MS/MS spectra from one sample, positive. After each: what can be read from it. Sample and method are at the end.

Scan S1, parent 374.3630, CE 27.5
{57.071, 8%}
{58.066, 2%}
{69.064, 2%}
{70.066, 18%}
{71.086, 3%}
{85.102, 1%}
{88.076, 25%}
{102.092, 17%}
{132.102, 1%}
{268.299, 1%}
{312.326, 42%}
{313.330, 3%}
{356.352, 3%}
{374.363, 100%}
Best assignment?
[M+H]+ of C22H47NO3; a weak lead is 2-[hexadecyl-[2-(2-hydroxyethoxy)ethyl]amino]ethanol, CCCCCCCCCCCCCCCCN(CCO)CCOCCO or something close to it. Estimated probability 0.61.
Peaks: 57.071: C4H9+ | 58.066: C3H8N+ | 70.066: C4H8N+ | 71.086: C5H11+ | 88.076: C4H10NO+ | 102.092: C5H12NO+ | 312.326: C20H42NO+ loss of C2H6O2 | 356.352: C22H46NO2+ loss of H2O | 374.363: C22H48NO3+ precursor
Chance of each structure for C22H47NO3 [M+H]+: 2-[hexadecyl-[2-(2-hydroxyethoxy)ethyl]amino]ethanol, CCCCCCCCCCCCCCCCN(CCO)CCOCCO: 0.61 | something else: 0.39

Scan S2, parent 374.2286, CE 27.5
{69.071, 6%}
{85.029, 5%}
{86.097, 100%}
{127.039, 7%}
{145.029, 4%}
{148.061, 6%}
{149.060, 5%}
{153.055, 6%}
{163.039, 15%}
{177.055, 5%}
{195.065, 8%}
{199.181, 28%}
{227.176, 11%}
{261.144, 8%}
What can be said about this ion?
[M+H]+ of C17H31N3O6; a weak lead is Ile-Ile-Glu, CCC(C)C(N)C(=O)NC(C(=O)NC(CCC(=O)O)C(=O)O)C(C)CC or something close to it. Estimated probability 0.51.
Peaks: 69.071: C5H9+ | 85.029: C4H5O2+ | 86.097: C5H12N+ | 127.039: C6H7O3+ | 145.029: C9H5O2+ | 148.061: C5H10NO4+ | 149.060: C9H9O2+ | 153.055: C8H9O3+ | 163.039: C9H7O3+ | 177.055: C10H9O3+ loss of C7H23N3O3 | 195.065: C10H11O4+ loss of C7H21N3O2 | 199.181: C11H23N2O+ loss of C6H9NO5 | 227.176: C12H23N2O2+ loss of C5H9NO4 | 261.144: C11H21N2O5+ loss of C6H11NO
Chance of each structure for C17H31N3O6 [M+H]+: Ile-Ile-Glu, CCC(C)C(N)C(=O)NC(C(=O)NC(CCC(=O)O)C(=O)O)C(C)CC: 0.16 | Leu-Leu-Glu, CC(C)CC(N)C(=O)NC(CC(C)C)C(=O)NC(CCC(=O)O)C(=O)O: 0.10 | Ile-Leu-Glu, CCC(C)C(N)C(=O)NC(CC(C)C)C(=O)NC(CCC(=O)O)C(=O)O: 0.07 | Leu-Ile-Glu, CCC(C)C(NC(=O)C(N)CC(C)C)C(=O)NC(CCC(=O)O)C(=O)O: 0.05 | something else: 0.62

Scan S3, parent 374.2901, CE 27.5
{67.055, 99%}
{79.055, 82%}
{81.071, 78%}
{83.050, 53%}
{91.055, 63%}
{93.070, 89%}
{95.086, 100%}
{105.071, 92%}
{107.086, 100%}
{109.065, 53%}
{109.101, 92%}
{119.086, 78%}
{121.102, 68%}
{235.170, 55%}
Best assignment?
Likely formula C20H36O5 ([M+NH4]+, ion C20H40NO5+). Estimated probability 0.70.
Peaks: 67.055: C5H7+ | 79.055: C6H7+ | 81.071: C6H9+ | 83.050: C5H7O+ | 91.055: C7H7+ | 93.070: C7H9+ | 95.086: C7H11+ | 105.071: C8H9+ | 107.086: C8H11+ | 109.065: C7H9O+ | 109.101: C8H13+ | 119.086: C9H11+ | 121.102: C9H13+
Chance of each structure for C20H36O5 [M+NH4]+: CCC1OC(=O)C(C)C(O)C(C)C(O)C(C)CC(C)C(=O)CCC1C: 0.17 | CCC1OC(=O)C(C)C(O)C(C)CC(C)CC(C)C(=O)CC(O)C1C: 0.04 | Lagochilin, CC1CCC2C(C)(CO)C(O)CCC2(C)C12CCC(CO)(CCO)O2: 0.04 | PGF1alpha (LMFA03010137), CCCCCC(O)C=CC1C(O)CC(O)C1CCCCCCC(=O)O: 0.04 | something else: 0.71

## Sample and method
Source given for the study: Platycodon grandiflorus
MS platform: Q Exactive
Study: Reference metabolome of Platycodon grandiflorus, several tissues, redundant spectra removed
